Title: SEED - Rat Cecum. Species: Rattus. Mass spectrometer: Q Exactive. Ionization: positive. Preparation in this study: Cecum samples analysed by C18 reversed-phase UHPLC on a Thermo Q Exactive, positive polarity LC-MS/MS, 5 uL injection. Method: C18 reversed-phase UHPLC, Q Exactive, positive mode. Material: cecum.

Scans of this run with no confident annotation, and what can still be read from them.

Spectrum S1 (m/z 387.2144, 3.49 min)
99.0053; 4 <C2H4NaO3+> / 173.0562; 1 / 216.1749; 1 /
296.8496; 1 / 369.2033; 21 <C21H30NaO4+ loss of H2O> / 370.2066; 2 /
387.2138; 100 <C21H32NaO5+ (precursor)>
What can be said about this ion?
Ion formula probably C21H32NaO5+. A better scan would help confirm this. Confidence 0.89.

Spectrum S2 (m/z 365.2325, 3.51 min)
69.0700; 3 <C5H9+> / 88.9626; 4 / 90.8601; 4 /
95.0858; 4 <C7H11+> / 107.0854; 5 <C8H11+> / 121.1011; 7 <C9H13+> /
157.1001; 3 / 167.0745; 3 / 197.1317; 3 <C15H17+ loss of C6H16O5> /
224.0659; 14 / 231.8802; 3 / 259.1337; 5 /
311.2015; 4 <C21H27O2+ loss of 3 H2O> / 314.9178; 3 / 329.2100; 7 <C21H29O3+ loss of 2 H2O> /
347.2213; 26 <C21H31O4+ loss of H2O> / 365.2328; 100 <C21H33O5+ (precursor)>
What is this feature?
[M+H]+ of C21H32O5; a weak lead is Tetrahydrocortisone, CC12CCC(O)CC1CCC1C2C(=O)CC2(C)C1CCC2(O)C(=O)CO or something close to it. Class: Steroids and steroid derivatives. Confidence 0.58.
Candidates for C21H32O5 [M+H]+, with the chance of each: Tetrahydrocortisone, CC12CCC(O)CC1CCC1C2C(=O)CC2(C)C1CCC2(O)C(=O)CO (0.41); CC1OC23CCC4CC(O)C(O)CC4(C)C2CC(O3)C2(C)C(=O)CCC12 (0.05); CC(=O)C1(O)CCC2C3C(=O)C(O)C4CC(O)CCC4(C)C3CCC21C (0.03); something else (0.51)

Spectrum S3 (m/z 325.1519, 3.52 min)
94.9988; 5 / 118.1435; 6 / 130.9327; 5 /
135.8354; 4 / 146.0573; 12 <C7H9NNaO+ loss of C10H13NO2> / 196.0439; 5 /
202.0836; 100 <C10H13NNaO2+ loss of C7H9NO> / 222.0812; 6 / 240.0491; 5 /
286.9336; 6 / 313.1595; 5 / 325.1535; 11 <C17H22N2NaO3+ (precursor)>
Annotation?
Ion formula probably C17H22N2NaO3+. Confidence 0.66.
